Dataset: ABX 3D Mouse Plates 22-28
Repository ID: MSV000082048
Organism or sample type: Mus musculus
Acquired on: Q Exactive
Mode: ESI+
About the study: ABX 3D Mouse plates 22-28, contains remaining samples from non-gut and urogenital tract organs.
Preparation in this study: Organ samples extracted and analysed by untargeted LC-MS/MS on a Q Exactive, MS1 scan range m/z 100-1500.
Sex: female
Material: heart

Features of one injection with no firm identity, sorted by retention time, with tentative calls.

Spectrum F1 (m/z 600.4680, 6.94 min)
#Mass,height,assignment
87.044,52,C4H7O2+
89.060,1000,C4H9O2+
133.086,604,C6H13O3+
177.112,155,C8H17O4+
415.254,83,C18H39O10+
Interpretation: [M+NH4]+ of C30H62O10; probably Polidocanol, CCCCCCCCCCCCOCCOCCOCCOCCOCCOCCOCCOCCOCCO or a near isomer. Likely class: Organooxygen compounds. Estimated probability 0.86.
Chance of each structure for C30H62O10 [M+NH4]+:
- Polidocanol, CCCCCCCCCCCCOCCOCCOCCOCCOCCOCCOCCOCCOCCO (86%)
- other (14%)

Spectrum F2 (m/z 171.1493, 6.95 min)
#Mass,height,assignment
55.055,115,C4H7+
72.045,658,C3H6NO+ loss of C6H13N
83.086,204,C6H11+ loss of C3H8N2O
88.953,147,
89.071,886,C3H9N2O+ loss of C6H10
89.940,151,
116.972,300,
130.966,263,
148.977,573,
171.149,1000,C9H19N2O+ precursor
Interpretation: Tentatively 3-Cyclohexyl-1,1-dimethylurea, CN(C)C(=O)NC1CCCCC1 or a related isomer (C9H18N2O, [M+H]+). Estimated probability 0.51.
Chance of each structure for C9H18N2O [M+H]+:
- 3-Cyclohexyl-1,1-dimethylurea, CN(C)C(=O)NC1CCCCC1 (47%)
- other (53%)

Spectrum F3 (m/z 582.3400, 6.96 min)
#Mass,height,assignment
57.070,285,C4H9+
71.086,248,C5H11+
85.101,161,C6H13+
95.086,223,C7H11+
101.023,267,C4H5O3+
142.026,560,C2H9NO4P+
175.060,308,C7H11O5+
341.305,469,C21H41O3+
441.321,1000,C25H45O6+
442.326,148,
Interpretation: Tentatively the lipid PE 22:1;O2 (C27H52NO10P, [M+H]+). Estimated probability 0.89.

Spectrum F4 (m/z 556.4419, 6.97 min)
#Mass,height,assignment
87.044,30,
89.060,1000,C4H9O2+
133.086,606,C6H13O3+
177.112,163,C8H17O4+
371.228,195,C16H35O9+
Interpretation: [M+NH4]+ of C28H58O9; probably Octaethylene glycol monododecyl ether, CCCCCCCCCCCCOCCOCCOCCOCCOCCOCCOCCOCCO or a near isomer. Estimated probability 0.75.
Chance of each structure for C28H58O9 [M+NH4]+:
- Octaethylene glycol monododecyl ether, CCCCCCCCCCCCOCCOCCOCCOCCOCCOCCOCCOCCO (75%)
- other (25%)

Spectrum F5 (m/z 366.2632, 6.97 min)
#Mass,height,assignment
71.086,248,C5H11+
99.081,151,C6H11O+
140.143,126,C9H18N+
151.112,155,C10H15O+
275.199,255,
292.227,271,C18H30NO2+ loss of C3H6O2
306.243,365,C19H32NO2+ loss of C2H4O2
307.225,655,
324.252,321,C19H34NO3+ loss of C2H2O
366.264,1000,C21H36NO4+ precursor
Interpretation: Composition C21H36NO4+; not identified further. Estimated probability 0.99.

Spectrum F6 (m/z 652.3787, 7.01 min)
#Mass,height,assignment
57.070,35,
71.086,38,
86.096,153,C5H12N+
97.101,35,
125.060,106,C7H9O2+
184.073,1000,C5H15NO4P+
185.077,42,
341.305,43,C21H41O3+
511.360,40,
Interpretation: Tentatively the lipid PE 26:2;O3 (C31H58NO11P, [M+H]+). Estimated probability 0.88.

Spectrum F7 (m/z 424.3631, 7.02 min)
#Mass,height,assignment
57.070,33,
89.060,1000,
133.086,647,
177.112,92,
184.073,73,
239.149,559,C10H23O6+
Interpretation: [M+NH4]+ of C22H46O6; probably Laureth-5, CCCCCCCCCCCCOCCOCCOCCOCCOCCO or a near isomer. Likely class: Organooxygen compounds. Estimated probability 0.78.
Chance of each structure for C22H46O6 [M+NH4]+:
- Laureth-5, CCCCCCCCCCCCOCCOCCOCCOCCOCCO (49%)
- CCCCCCCCCCC(C)OCCOCCOCCOCCOCCO (17%)
- CCCCCCCCCC(CC)OCCOCCOCCOCCOCCO (9%)
- CCCCCCCC(CCCC)OCCOCCOCCOCCOCCO (4%)
- other (21%)

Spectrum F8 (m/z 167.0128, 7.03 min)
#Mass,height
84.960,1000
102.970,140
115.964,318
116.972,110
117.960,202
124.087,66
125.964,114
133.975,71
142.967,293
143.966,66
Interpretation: Likely inorganic or metal-containing ion. Estimated probability 0.80.
